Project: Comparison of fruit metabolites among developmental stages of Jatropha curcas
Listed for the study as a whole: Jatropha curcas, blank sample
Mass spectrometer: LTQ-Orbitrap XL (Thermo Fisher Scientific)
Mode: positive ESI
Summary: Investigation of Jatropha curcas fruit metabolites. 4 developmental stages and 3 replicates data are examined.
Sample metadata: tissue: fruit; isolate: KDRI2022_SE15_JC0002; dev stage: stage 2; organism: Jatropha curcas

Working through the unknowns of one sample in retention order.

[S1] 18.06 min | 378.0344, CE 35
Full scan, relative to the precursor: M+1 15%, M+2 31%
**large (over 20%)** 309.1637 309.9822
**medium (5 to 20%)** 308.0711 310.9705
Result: Reads as inorganic or metal-containing ion. (p = 0.65)

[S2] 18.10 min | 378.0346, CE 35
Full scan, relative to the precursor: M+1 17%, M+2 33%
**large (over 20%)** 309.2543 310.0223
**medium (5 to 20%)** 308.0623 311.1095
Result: Reads as inorganic or metal-containing ion. A better scan would help confirm this. (p = 0.78)

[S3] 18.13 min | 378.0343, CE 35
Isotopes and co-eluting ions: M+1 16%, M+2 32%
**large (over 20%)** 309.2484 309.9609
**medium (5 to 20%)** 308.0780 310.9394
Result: Reads as inorganic or metal-containing ion. A better scan would help confirm this. (p = 0.78)

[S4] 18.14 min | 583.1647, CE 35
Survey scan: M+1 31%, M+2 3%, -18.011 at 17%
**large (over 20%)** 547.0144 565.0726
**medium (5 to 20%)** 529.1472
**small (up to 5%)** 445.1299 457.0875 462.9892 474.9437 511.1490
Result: Tentative composition C26H31O15+. This ion alone may not settle the call. Much of the strong signal is not assigned to this ion.

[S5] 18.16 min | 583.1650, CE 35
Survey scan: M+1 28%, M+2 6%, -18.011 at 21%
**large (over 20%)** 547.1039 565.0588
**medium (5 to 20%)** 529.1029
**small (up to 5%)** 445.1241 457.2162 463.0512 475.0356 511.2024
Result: Tentative composition C26H31O15+. This ion alone may not settle the call. Much of the strong signal is not assigned to this ion.

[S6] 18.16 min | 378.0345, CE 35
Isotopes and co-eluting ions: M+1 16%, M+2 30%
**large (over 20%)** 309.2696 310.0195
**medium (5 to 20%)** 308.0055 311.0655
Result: Reads as inorganic or metal-containing ion. A better scan would help confirm this. (p = 0.78)

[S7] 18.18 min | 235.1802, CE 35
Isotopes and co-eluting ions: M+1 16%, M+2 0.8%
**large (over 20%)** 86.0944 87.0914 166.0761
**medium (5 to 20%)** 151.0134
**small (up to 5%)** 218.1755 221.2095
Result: Tentative composition C14H23N2O+. Much of the strong signal is not assigned to this ion.

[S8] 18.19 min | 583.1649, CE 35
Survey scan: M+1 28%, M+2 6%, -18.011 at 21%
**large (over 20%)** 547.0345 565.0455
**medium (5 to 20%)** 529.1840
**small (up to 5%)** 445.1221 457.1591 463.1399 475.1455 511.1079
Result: Tentative composition C26H31O15+. This ion alone may not settle the call. Much of the strong signal is not assigned to this ion.

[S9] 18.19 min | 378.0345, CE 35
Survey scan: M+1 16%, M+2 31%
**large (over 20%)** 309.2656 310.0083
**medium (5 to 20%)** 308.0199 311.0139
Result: Reads as inorganic or metal-containing ion. A better scan would help confirm this. (p = 0.78)

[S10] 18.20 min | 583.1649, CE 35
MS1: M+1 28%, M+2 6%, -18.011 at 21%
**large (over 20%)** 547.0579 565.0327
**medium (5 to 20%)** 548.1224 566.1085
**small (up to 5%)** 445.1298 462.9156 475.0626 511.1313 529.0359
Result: Tentative composition C26H31O15+. This ion alone may not settle the call. Much of the strong signal is not assigned to this ion.

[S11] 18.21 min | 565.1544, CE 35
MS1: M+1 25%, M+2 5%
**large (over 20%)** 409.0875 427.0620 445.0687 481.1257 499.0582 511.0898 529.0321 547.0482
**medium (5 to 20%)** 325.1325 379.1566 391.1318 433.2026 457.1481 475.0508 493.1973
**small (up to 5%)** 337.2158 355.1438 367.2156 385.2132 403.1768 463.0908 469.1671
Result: Tentative composition C26H29O14+. A better scan would help confirm this. Much of the strong signal is not assigned to this ion.

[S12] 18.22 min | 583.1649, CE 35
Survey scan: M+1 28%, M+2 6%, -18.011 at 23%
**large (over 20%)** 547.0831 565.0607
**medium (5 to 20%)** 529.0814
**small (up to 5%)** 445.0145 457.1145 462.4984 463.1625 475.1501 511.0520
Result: Tentative composition C26H31O15+. This ion alone may not settle the call. Much of the strong signal is not assigned to this ion.

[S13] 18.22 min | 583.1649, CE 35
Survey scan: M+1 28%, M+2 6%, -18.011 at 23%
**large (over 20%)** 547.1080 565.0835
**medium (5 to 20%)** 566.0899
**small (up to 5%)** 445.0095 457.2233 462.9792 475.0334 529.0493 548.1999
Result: Tentative composition C26H31O15+. This ion alone may not settle the call. Much of the strong signal is not assigned to this ion.

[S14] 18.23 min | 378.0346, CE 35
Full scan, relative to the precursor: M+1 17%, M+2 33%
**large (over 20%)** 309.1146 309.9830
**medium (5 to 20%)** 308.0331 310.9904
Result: Reads as inorganic or metal-containing ion. A better scan would help confirm this. (p = 0.78)

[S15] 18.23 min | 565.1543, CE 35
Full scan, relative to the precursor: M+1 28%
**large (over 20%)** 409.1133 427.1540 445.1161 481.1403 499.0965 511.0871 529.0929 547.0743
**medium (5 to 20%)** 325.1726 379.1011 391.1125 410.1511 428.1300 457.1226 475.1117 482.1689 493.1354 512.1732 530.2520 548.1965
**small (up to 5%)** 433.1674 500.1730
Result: Tentative composition C26H29O14+. A better scan would help confirm this. Much of the strong signal is not assigned to this ion.
